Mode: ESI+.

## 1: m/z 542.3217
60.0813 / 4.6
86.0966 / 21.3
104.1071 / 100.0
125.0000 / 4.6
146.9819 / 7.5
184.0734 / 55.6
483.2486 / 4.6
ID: Likely formula C26H50NO7P ([M+Na]+, ion C26H50NNaO7P+). Class: Glycerophospholipids. A better scan would help confirm this. Confidence 0.90. tR 4.9 min.

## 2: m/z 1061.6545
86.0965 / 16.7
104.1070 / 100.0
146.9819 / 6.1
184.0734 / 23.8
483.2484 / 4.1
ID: Fragments: 146.9819 C2H5NaO4P+, 104.1070 C5H14NO+, 86.0965 C5H12N+. Ion formula probably C52H100N2NaO14P2+. Confidence 0.58. tR 4.9 min.

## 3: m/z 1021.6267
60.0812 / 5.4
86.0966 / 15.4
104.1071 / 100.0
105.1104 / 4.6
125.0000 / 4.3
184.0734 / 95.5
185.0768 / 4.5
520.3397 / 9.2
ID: Small ions: 104.1071 C5H14NO+, 86.0966 C5H12N+, 60.0812 C3H10N+. tR 4.9 min.

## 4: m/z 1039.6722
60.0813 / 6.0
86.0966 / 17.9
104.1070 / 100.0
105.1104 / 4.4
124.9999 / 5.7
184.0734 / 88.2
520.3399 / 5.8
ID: Peaks explained: 184.0734 C5H15NO4P+, 124.9999 C2H6O4P+, 104.1070 C5H14NO+, 86.0966 C5H12N+, 60.0813 C3H10N+. Ion formula probably C52H101N2O14P2+. Class: Glycerophospholipids. Confidence 0.80. tR 4.9 min.

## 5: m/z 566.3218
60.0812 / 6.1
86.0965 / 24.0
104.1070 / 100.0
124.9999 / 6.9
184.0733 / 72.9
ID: Peaks explained: 104.1070 C5H14NO+, 86.0965 C5H12N+, 60.0812 C3H10N+. Likely formula C28H50NO7P ([M+Na]+, ion C28H50NNaO7P+). Class: Glycerophospholipids. Confidence 0.97. tR 4.9 min.

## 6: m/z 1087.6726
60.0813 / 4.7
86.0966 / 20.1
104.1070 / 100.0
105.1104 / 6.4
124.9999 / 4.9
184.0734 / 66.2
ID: Main product ions: 184.0734 C5H15NO4P+, 104.1070 C5H14NO+, 86.0966 C5H12N+. Ion formula probably C56H101N2O14P2+. Confidence 0.59. tR 4.9 min.

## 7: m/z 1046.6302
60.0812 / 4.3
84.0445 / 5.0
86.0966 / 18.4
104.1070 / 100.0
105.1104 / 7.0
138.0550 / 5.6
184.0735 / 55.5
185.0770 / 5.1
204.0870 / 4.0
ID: Small ions: 138.0550 C7H8NO2+, 104.1070 C5H14NO+, 86.0966 C5H12N+, 84.0445 C4H6NO+. tR 4.9 min.

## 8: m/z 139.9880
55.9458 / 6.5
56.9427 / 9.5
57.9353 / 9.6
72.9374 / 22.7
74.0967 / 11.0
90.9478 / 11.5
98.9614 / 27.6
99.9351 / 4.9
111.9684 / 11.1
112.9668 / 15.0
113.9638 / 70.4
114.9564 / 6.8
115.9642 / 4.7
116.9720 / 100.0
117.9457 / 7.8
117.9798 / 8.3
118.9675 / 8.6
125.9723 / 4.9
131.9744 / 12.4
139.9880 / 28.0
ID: Reads as inorganic or metal-containing ion. Confidence 0.80. tR 4.9 min.

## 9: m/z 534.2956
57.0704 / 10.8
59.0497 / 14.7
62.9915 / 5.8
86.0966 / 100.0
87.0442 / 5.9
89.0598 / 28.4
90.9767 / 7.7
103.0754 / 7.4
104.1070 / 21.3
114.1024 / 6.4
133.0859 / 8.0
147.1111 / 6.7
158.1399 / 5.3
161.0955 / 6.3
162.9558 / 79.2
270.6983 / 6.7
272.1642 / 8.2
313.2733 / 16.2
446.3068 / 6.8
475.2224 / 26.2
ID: Losses from the precursor: C3H9N to 475.2224. Peaks explained: 162.9558 C2H5KO4P+, 86.0966 C5H12N+. Likely formula C24H50NO7P ([M+K]+, ion C24H50KNO7P+). Class: Glycerophospholipids. Confidence 0.93. tR 5.0 min.

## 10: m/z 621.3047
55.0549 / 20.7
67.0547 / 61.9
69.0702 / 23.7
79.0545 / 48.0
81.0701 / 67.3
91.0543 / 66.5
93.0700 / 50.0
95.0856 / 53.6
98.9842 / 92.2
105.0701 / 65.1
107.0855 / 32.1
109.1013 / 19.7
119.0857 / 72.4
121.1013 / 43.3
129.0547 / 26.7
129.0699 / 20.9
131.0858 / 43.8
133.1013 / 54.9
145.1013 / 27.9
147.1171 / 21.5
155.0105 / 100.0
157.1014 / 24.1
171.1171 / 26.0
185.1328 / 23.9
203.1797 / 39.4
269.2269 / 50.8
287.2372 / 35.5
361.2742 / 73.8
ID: Tentatively the lipid LPI 20:4 (C29H49O12P, [M+H]+). Confidence 0.64. tR 5.0 min.

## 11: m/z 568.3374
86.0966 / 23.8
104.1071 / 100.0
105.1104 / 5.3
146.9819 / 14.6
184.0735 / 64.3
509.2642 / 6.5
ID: Tentatively the lipid LPC 20:3 (C28H52NO7P, [M+Na]+). Another ion of the same compound would help confirm this. Confidence 0.62. tR 5.1 min.

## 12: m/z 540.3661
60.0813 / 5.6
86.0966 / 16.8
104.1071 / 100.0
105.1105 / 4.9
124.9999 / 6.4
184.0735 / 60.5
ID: Main product ions: 184.0735 C5H15NO4P+, 104.1071 C5H14NO+. Likely formula C26H54NO8P ([M+H]+, ion C26H55NO8P+). Class: Glycerophospholipids. Confidence 0.94. tR 5.1 min.

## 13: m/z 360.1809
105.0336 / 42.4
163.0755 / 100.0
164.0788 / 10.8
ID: Likely Di(propylene glycol) dibenzoate, CC(COCC(C)OC(=O)c1ccccc1)OC(=O)c1ccccc1 or a close isomer (C20H22O5, [M+NH4]+). Class: Benzene and substituted derivatives. A better scan would help confirm this. Confidence 0.77. tR 5.4 min.
Possible structures for C20H22O5 [M+NH4]+ (probability): Di(propylene glycol) dibenzoate, CC(COCC(C)OC(=O)c1ccccc1)OC(=O)c1ccccc1 (46%) | 2-(2-benzoyloxypropoxy)propyl benzoate, CC(COC(=O)c1ccccc1)OCC(C)OC(=O)c1ccccc1 (15%) | 2-(1-benzoyloxypropan-2-yloxy)propyl benzoate, CC(COC(=O)c1ccccc1)OC(C)COC(=O)c1ccccc1 (6%) | 3-(3-benzoyloxypropoxy)propyl benzoate, O=C(OCCCOCCCOC(=O)c1ccccc1)c1ccccc1 (5%) | 2-phenyl-5-[(2-phenyl-1,3-dioxan-5-yl)oxy]-1,3-dioxane, c1ccc(C2OCC(OC3COC(c4ccccc4)OC3)CO2)cc1 (3%) | none of these (25%)

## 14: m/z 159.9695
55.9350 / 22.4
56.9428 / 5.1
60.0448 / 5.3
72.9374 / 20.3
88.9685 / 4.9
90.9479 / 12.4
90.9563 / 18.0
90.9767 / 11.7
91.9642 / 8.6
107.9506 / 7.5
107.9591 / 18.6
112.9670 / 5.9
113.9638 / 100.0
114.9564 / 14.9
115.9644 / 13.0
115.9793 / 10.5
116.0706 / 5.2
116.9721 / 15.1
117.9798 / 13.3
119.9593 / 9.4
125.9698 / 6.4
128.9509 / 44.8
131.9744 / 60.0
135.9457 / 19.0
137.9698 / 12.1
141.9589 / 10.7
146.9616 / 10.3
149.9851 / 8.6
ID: Reads as inorganic or metal-containing ion. Confidence 0.80. tR 5.4 min.

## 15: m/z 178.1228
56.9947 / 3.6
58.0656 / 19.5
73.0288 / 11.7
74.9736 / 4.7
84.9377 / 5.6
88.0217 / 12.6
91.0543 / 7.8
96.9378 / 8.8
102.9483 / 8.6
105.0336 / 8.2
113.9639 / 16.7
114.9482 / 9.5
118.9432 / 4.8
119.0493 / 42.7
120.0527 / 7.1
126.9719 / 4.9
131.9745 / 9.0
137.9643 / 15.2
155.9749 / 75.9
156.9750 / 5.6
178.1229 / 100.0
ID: Losses from the precursor: C3H9N to 119.0493. Peaks explained: 119.0493 C8H7O+, 58.0656 C3H8N+. The ion is C11H16NO+. tR 5.5 min.

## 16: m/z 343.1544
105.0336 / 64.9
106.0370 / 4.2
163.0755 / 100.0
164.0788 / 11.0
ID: Peaks explained: 163.0755 C10H11O2+, 105.0336 C7H5O+. Tentatively Di(propylene glycol) dibenzoate, CC(COCC(C)OC(=O)c1ccccc1)OC(=O)c1ccccc1 (C20H22O5, [M+H]+). Class: Benzene and substituted derivatives. Confidence 0.61. tR 5.5 min.
Possible structures for C20H22O5 [M+H]+ (probability): Di(propylene glycol) dibenzoate, CC(COCC(C)OC(=O)c1ccccc1)OC(=O)c1ccccc1 (61%) | 2-(2-benzoyloxypropoxy)propyl benzoate, CC(COC(=O)c1ccccc1)OCC(C)OC(=O)c1ccccc1 (11%) | 3-(3-benzoyloxypropoxy)propyl benzoate, O=C(OCCCOCCCOC(=O)c1ccccc1)c1ccccc1 (10%) | 2-(1-benzoyloxypropan-2-yloxy)propyl benzoate, CC(COC(=O)c1ccccc1)OC(C)COC(=O)c1ccccc1 (9%) | none of these (9%)

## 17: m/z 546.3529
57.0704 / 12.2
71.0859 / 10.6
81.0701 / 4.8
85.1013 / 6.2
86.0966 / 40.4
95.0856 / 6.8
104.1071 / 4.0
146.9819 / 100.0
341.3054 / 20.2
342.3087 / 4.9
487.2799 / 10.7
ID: Losses from the precursor: C3H9N to 487.2799. Fragment formulas: 146.9819 C2H5NaO4P+, 86.0966 C5H12N+. Likely formula C26H54NO7P ([M+Na]+, ion C26H54NNaO7P+). Class: Glycerophospholipids. Confidence 1.00. tR 5.5 min.

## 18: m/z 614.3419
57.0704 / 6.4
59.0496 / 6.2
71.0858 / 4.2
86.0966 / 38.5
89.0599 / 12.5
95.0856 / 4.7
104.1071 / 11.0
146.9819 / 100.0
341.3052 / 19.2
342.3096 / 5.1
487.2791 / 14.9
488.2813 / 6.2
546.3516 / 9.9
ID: Small ions: 104.1071 C5H14NO+, 89.0599 C4H9O2+, 86.0966 C5H12N+, 59.0496 C3H7O+, 57.0704 C4H9+. tR 5.5 min.

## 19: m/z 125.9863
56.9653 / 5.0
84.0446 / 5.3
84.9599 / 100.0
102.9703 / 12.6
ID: Probably not a sample metabolite as such: calcium adduct ion, CaC3H4NO2+. Confidence 0.65. tR 5.5 min.

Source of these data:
Species: Mus musculus
Acquired on: Q Exactive
Study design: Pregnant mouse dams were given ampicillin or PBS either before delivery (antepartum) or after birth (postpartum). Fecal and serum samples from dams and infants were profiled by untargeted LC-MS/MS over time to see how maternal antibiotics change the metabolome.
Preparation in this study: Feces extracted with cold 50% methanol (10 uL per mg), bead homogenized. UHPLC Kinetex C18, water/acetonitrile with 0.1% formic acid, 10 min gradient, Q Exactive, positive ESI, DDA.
Material: serum
Method: C18 positive mode DDA Q Exactive
Data set: Maternal Infant Mouse Antibiotics
